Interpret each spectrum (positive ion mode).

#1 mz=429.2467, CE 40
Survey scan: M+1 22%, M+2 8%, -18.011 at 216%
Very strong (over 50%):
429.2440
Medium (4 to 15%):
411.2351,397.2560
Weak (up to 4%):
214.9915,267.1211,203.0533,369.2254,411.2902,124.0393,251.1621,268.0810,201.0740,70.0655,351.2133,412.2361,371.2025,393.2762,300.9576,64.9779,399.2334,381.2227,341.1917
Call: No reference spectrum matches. Formula: undetermined. Neutral losses: C2H4O2 to 369.2254. By mass alone: 70.0655 C4H8N+. Elutes at 5.7 min.

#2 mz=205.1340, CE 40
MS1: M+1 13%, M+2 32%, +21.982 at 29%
Very strong (over 50%):
205.1337 [C12H17N2O+ (precursor)]
Strong (15 to 50%):
58.0659 [C3H8N+ loss of C9H9NO]
Medium (4 to 15%):
188.0708,146.0599 [C9H8NO+ loss of C3H9N]
Weak (up to 4%):
145.0648 [C10H9O+ loss of C2H8N2],173.0596,145.1009 [C11H13+ loss of CH4N2O],118.0653 [C8H8N+ loss of C4H9NO],159.1168,117.0700 [C9H9+ loss of C3H8N2O],121.0648,191.9718,115.0545,177.9566,131.0858,144.0812,159.0802,93.0704,108.0809,145.9668,163.1118,105.0700
Call: Ion C12H17N2O+, likely [M+H]+ of C12H16N2O; structure open. Estimated probability 0.86. Elutes at 5.7 min.
Chance of each structure for C12H16N2O [M+H]+: N-Methylcytisine, CN1CC2CC(C1)c1cccc(=O)n1C2 0.16 | other 0.84

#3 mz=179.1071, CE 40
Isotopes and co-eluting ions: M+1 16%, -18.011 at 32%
Very strong (over 50%):
179.1066 [C11H15O2+ (precursor)]
Strong (15 to 50%):
133.1013 [C10H13+ loss of CH2O2],147.0443,91.0547 [C7H7+ loss of C4H8O2],161.0962 [C11H13O+ loss of H2O],137.0962 [C9H13O+ loss of C2H2O],119.0494 [C8H7O+ loss of C3H8O],105.0703 [C8H9+ loss of C3H6O2],152.1070,107.0859 [C8H11+ loss of C3H4O2]
Medium (4 to 15%):
161.0599,119.0858 [C9H11+ loss of C2H4O2],55.0187 [C3H3O+ loss of C8H12O],95.0496 [C6H7O+ loss of C5H8O],93.0704 [C7H9+ loss of C4H6O2],133.0651 [C9H9O+ loss of C2H6O],151.1118 [C10H15O+ loss of CO],81.0704 [C6H9+ loss of C5H6O2],151.0757 [C9H11O2+ loss of C2H4],69.0341 [C4H5O+ loss of C7H10O],109.1016 [C8H13+ loss of C3H2O2],123.0442 [C7H7O2+ loss of C4H8]
Call: Ion C11H15O2+, likely [M+H]+ of C11H14O2; structure open. Estimated probability 0.75. Elutes at 5.7 min.
Chance of each structure: Loliolide, CC1(C)CC(O)CC2(C)OC(=O)C=C12 as [M+H-H2O]+ 0.19 | 4a,7-dimethyl-6,8a-dihydro-5H-chromen-2-one, CC1=CC2OC(=O)C=CC2(C)CC1 as [M+H]+ 0.04 | other 0.77

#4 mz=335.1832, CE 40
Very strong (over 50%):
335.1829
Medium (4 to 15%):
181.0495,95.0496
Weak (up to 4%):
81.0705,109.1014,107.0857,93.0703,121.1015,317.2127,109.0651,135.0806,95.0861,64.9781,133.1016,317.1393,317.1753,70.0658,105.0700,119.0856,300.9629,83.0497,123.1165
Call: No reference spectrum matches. Formula: undetermined. By mass alone: 135.0806 C9H11O+, 133.1016 C10H13+, 121.1015 C9H13+, 119.0856 C9H11+, 109.1014 C8H13+, 109.0651 C7H9O+, 107.0857 C8H11+, 105.0700 C8H9+, 95.0861 C7H11+, 95.0496 C6H7O+, 93.0703 C7H9+, 83.0497 C5H7O+, 81.0705 C6H9+, 70.0658 C4H8N+. The spectrum may be mixed. Elutes at 5.7 min.

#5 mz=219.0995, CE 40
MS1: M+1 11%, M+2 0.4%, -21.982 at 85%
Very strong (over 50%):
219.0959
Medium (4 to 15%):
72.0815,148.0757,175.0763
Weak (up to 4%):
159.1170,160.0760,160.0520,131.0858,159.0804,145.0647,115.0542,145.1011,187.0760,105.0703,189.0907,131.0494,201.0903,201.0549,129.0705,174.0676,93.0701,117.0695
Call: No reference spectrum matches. Formula: undetermined. Neutral losses: H2O to 201.0903. By mass alone: 145.1011 C11H13+, 117.0695 C9H9+, 105.0703 C8H9+, 93.0701 C7H9+, 72.0815 C4H10N+. Elutes at 5.7 min.

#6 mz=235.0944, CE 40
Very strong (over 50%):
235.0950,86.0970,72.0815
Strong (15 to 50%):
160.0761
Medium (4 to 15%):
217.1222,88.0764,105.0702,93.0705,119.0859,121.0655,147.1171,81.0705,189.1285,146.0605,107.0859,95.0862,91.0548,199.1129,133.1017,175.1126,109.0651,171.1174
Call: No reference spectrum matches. Formula: undetermined. By mass alone: 133.1017 C10H13+, 121.0655 C8H9O+, 119.0859 C9H11+, 109.0651 C7H9O+, 107.0859 C8H11+, 105.0702 C8H9+, 95.0862 C7H11+, 93.0705 C7H9+, 91.0548 C7H7+, 88.0764 C4H10NO+, 86.0970 C5H12N+, 81.0705 C6H9+, 72.0815 C4H10N+. The spectrum may be mixed. Elutes at 5.7 min.

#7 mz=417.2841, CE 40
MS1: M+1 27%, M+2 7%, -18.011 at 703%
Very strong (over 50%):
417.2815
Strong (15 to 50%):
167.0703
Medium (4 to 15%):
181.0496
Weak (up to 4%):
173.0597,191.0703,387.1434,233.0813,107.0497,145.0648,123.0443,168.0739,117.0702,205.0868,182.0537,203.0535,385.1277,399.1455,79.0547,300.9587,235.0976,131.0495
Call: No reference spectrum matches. Formula: undetermined. By mass alone: 123.0443 C7H7O2+, 107.0497 C7H7O+. Elutes at 5.7 min.

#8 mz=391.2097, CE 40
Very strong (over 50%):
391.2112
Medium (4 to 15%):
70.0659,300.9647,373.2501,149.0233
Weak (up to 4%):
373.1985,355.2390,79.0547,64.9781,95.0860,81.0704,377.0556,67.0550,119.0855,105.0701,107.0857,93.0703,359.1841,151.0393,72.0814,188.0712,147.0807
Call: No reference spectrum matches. Formula: undetermined. By mass alone: 119.0855 C9H11+, 107.0857 C8H11+, 105.0701 C8H9+, 95.0860 C7H11+, 93.0703 C7H9+, 81.0704 C6H9+, 79.0547 C6H7+, 72.0814 C4H10N+, 70.0659 C4H8N+, 67.0550 C5H7+. The spectrum may be mixed. Elutes at 5.7 min.

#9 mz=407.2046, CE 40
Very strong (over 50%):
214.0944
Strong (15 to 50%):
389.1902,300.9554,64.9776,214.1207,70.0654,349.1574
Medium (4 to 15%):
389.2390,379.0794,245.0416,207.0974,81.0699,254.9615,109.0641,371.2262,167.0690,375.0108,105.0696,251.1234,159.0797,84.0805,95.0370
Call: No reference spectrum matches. Formula: undetermined. By mass alone: 105.0696 C8H9+, 84.0805 C5H10N+, 81.0699 C6H9+, 70.0654 C4H8N+. The spectrum may be mixed. Elutes at 5.7 min.

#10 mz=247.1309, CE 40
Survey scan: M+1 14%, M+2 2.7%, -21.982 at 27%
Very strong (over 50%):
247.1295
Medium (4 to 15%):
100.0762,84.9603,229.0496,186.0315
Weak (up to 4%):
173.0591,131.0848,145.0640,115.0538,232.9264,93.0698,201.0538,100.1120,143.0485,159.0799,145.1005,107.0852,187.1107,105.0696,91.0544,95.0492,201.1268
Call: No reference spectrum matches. Formula: undetermined. Neutral losses: CH2O2 to 201.1268, C2H4O2 to 187.1107. By mass alone: 107.0852 C8H11+, 105.0696 C8H9+, 100.1120 C6H14N+, 100.0762 C5H10NO+, 95.0492 C6H7O+, 93.0698 C7H9+, 91.0544 C7H7+. Elutes at 5.7 min.

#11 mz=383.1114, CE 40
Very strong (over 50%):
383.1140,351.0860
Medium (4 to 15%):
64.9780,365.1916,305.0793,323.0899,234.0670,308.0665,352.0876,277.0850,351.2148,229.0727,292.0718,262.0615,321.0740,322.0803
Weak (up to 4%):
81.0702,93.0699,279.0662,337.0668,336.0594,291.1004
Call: Tentative composition C21H19O7+. The spectrum may be mixed. Elutes at 5.7 min.

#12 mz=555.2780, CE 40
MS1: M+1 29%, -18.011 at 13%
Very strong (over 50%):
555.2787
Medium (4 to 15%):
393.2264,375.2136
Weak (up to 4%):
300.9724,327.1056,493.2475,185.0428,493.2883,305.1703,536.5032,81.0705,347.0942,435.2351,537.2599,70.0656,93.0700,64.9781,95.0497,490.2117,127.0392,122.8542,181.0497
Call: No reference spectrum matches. Tentative formulas, best first: C26H44N4O5PS+ (score 0.22, explains 83%). Neutral losses: C6H10O5 to 393.2264. By mass alone: 127.0392 C6H7O3+, 95.0497 C6H7O+, 93.0700 C7H9+, 81.0705 C6H9+, 70.0656 C4H8N+. Elutes at 5.7 min.

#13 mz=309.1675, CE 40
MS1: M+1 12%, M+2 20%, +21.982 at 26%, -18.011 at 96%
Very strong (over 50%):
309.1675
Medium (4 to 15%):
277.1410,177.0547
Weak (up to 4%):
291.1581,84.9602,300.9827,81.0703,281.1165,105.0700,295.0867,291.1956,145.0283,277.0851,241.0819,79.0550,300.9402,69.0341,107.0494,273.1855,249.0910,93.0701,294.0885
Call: The ion is C15H26NaO5+. This scan alone may not settle the call. Elutes at 5.8 min.

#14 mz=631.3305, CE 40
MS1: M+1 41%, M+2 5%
Very strong (over 50%):
631.3303 [C29H52NaO13+ (precursor)]
Strong (15 to 50%):
289.0526 [C9H14NaO9+],365.2662 [C20H38NaO4+]
Medium (4 to 15%):
587.3400 [C28H52NaO11+ loss of CO2],383.2765 [C20H40NaO5+],245.0630 [C8H14NaO7+],613.3176
Weak (up to 4%):
347.2560 [C20H36NaO3+],300.9530,545.3305 [C26H50NaO10+ loss of C3H2O3],203.0531 [C6H12NaO6+],185.0413,595.3181,300.9892,64.9399,482.4475,120.9013,174.9364,207.0668 [C11H11O4+],297.8801
Call: Ion C29H52NaO13+, likely [M+Na]+ of C29H52O13; structure open. Estimated probability 0.73. Elutes at 5.8 min.

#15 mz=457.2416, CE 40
Very strong (over 50%):
457.2399 [C21H38NaO9+ (precursor)]
Medium (4 to 15%):
64.9779
Weak (up to 4%):
133.1011 [C10H13+],191.1433 [C13H19O+],209.1538 [C13H21O2+],300.9482,439.2271,413.2474,397.2581,399.2725,413.1795 [C18H30NaO9+ loss of C3H8],151.0389 [C8H7O3+],137.0962 [C9H13O+],107.0857 [C8H11+],300.9820,277.1787 [C15H26NaO3+ loss of C6H12O6],81.0702 [C6H9+],121.1020 [C9H13+],93.0705 [C7H9+],375.1760,85.0286 [C4H5O2+],58.9614
Call: Tentative composition C21H38NaO9+. This spectrum alone may not be enough to confirm it. Estimated probability 0.71. The spectrum may be mixed. Elutes at 5.8 min.

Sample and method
Source: Triticum aestivum
Instrument: Thermo Q Exactive HF-X Orbitrap
Method: positive polarity, C18
Strain: Zhengmai 7698
Material: grain
Extract: 80% methanol
Run details: cultivar: ZM7698; sample source: wheat grains
Project: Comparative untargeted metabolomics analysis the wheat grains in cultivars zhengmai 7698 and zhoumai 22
